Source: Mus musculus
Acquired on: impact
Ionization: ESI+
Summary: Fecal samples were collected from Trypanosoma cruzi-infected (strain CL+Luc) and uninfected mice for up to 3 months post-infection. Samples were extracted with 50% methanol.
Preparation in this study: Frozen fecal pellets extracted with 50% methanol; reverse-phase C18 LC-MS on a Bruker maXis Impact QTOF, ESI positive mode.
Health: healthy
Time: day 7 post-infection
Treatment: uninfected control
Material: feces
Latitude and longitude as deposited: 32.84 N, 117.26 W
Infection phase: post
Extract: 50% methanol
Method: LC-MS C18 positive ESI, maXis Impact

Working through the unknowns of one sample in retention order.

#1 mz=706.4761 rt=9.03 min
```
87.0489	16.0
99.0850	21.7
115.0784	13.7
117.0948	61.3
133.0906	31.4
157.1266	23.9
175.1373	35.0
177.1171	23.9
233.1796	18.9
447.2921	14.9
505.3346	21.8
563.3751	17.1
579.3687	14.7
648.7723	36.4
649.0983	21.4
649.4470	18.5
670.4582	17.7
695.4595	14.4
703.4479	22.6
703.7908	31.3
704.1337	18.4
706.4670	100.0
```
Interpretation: Neutral losses: 2 H2O to 670.4582.

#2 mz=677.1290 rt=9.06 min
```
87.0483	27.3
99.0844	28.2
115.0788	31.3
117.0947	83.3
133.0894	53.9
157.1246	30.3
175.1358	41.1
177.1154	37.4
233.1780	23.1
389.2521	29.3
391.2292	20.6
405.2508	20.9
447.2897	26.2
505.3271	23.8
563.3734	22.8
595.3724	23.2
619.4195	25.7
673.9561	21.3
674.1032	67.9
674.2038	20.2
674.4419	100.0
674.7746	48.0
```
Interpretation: Unassigned.

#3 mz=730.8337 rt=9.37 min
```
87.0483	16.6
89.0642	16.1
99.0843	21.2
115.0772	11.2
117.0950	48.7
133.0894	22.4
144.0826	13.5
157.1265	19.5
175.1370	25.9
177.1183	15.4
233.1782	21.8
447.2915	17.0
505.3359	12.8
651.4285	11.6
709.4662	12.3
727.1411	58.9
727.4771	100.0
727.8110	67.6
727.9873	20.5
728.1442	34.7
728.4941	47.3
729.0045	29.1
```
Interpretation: Unassigned.

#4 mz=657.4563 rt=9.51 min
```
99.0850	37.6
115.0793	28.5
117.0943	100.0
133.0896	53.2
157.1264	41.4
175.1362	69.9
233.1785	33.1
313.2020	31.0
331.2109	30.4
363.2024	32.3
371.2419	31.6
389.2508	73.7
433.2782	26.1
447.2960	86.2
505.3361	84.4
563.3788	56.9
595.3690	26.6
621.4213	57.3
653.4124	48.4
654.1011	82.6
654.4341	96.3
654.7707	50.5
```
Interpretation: Tentative composition C34H66NaO10+. This spectrum alone may not be enough to confirm it.

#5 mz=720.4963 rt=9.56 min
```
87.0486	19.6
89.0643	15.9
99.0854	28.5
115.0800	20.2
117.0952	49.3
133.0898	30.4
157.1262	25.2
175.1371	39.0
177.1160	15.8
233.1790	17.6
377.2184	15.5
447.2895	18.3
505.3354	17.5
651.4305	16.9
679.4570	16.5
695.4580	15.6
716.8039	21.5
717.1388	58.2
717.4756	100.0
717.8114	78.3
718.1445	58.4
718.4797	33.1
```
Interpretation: Tentative composition C37H70NO12+. This spectrum alone may not be enough to confirm it. Some main peaks are unassigned, so the spectrum may be mixed.

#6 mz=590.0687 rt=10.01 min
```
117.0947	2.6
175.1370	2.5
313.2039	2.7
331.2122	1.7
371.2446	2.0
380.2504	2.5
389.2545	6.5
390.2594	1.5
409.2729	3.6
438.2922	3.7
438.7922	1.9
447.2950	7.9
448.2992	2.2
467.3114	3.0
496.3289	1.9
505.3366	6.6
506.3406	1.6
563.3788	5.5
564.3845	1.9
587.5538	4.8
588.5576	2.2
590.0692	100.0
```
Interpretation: Likely inorganic or metal-containing ion. This scan alone may not settle the call.

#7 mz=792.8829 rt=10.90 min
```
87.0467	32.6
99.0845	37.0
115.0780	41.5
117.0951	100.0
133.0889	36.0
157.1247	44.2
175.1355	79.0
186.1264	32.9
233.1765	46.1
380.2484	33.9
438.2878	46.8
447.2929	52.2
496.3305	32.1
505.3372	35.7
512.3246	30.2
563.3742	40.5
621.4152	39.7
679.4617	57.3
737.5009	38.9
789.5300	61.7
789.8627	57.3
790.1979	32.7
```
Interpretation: Unknown.

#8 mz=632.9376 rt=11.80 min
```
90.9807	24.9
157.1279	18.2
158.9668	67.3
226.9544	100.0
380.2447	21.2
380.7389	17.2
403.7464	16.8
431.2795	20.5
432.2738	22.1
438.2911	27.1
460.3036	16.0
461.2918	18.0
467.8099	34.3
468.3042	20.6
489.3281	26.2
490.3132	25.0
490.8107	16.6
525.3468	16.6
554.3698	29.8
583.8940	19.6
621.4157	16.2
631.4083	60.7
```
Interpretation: Likely inorganic or metal-containing ion. This scan alone may not settle the call.

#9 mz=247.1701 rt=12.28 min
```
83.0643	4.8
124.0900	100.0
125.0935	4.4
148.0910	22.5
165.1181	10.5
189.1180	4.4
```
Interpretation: Tentative composition C12H19N6+. This scan alone may not settle the call. Some main peaks are unassigned, so the spectrum may be mixed.

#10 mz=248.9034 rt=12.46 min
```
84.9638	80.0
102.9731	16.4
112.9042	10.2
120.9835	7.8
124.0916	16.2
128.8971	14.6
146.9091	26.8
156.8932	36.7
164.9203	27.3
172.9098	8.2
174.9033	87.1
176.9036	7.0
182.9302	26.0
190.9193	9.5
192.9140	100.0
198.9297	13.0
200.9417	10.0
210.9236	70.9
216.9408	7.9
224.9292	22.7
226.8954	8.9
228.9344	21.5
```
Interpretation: Likely inorganic or metal-containing ion.

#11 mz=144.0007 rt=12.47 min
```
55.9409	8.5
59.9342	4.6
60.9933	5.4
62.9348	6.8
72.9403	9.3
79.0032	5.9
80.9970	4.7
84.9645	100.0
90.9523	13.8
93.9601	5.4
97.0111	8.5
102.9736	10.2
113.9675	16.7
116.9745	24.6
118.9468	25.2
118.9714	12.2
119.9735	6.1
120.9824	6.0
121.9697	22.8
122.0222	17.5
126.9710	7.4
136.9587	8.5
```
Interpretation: Likely inorganic or metal-containing ion.

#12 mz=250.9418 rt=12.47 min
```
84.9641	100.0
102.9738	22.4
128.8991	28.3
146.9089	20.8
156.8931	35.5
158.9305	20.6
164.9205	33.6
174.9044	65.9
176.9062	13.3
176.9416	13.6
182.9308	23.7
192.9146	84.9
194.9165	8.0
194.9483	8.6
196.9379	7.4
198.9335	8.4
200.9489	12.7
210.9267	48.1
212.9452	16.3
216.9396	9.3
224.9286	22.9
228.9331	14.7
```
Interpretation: Likely inorganic or metal-containing ion.

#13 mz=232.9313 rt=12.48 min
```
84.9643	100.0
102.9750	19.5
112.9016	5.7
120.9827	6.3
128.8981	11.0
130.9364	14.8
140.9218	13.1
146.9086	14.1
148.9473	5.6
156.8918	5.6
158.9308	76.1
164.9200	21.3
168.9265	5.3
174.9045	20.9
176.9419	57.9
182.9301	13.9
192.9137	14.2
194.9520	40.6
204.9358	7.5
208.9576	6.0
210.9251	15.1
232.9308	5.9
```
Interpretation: Likely inorganic or metal-containing ion.
